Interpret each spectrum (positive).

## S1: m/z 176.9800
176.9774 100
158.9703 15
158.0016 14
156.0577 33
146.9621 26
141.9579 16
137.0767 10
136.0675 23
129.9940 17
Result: Best ion formula, uncertain: C6H2NaO5+. Another ion of the same compound would help confirm this. RT = 79 s

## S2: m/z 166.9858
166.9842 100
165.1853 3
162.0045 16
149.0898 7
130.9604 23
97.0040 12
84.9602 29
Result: Likely inorganic or metal-containing ion. (p = 0.80). RT = 81 s

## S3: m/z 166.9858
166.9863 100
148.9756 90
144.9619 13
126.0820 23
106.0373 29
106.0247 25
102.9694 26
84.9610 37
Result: Likely inorganic or metal-containing ion. This scan alone may not settle the call. (p = 0.73). RT = 74 s

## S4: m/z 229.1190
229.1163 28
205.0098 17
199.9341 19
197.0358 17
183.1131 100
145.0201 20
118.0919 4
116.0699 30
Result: Ion C10H17N2O4+, likely [M+H]+ of C10H16N2O4; structure open. Likely class: Carboxylic acids and derivatives. This scan alone may not settle the call. (p = 0.87). RT = 76 s.
Annotated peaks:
  116.0699: C5H10NO2+ loss of C5H7NO2
  183.1131: C9H15N2O2+ loss of CH2O2
  229.1163: precursor
Chance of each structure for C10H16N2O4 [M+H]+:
  28% Pyroglutamylvaline, CC(C)C(NC(=O)C1CCC(=O)N1)C(=O)O
  10% 3-(3,6-dioxo-5-propan-2-ylpiperazin-2-yl)propanoic acid, CC(C)C1NC(=O)C(CCC(=O)O)NC1=O
  62% none of these

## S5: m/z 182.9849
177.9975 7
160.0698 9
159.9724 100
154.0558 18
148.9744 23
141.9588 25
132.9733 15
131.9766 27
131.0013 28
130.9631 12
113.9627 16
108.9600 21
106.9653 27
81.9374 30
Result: Likely inorganic or metal-containing ion. This scan alone may not settle the call. (p = 0.78). RT = 67 s

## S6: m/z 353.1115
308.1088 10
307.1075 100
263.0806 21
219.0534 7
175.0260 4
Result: Best ion formula, uncertain: C19H17N2O5+. This scan alone may not settle the call. (p = 0.73). RT = 83 s.
Annotated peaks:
  263.0806: C16H11N2O2+ loss of C3H6O3
  307.1075: C18H15N2O3+ loss of CH2O2

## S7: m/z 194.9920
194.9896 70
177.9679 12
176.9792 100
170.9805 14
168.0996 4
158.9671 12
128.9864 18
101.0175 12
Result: Composition C6H4NaO6+; not identified further. This scan alone may not settle the call. (p = 0.94). RT = 70 s.
Chance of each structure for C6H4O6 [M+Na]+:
  12% Tetrahydroxyquinone, O=C1C(O)=C(O)C(=O)C(O)=C1O
  8% 3,5-dihydroxy-4-oxo-4H-pyran-2-carboxylic acid, O=C(O)c1occ(O)c(=O)c1O
  80% none of these

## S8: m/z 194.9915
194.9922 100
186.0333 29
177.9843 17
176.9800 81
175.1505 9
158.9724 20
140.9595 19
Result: Composition C6H4NaO6+; not identified further. This scan alone may not settle the call. RT = 71 s

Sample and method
Source: Homo sapiens
Acquired on: maXis
Clinical group: healthy
Method: C18 reverse phase, ESI positive, maXis
Material: facial skin swab
Extract: ethanol-water 1:1
Project: Shiseido skin samples
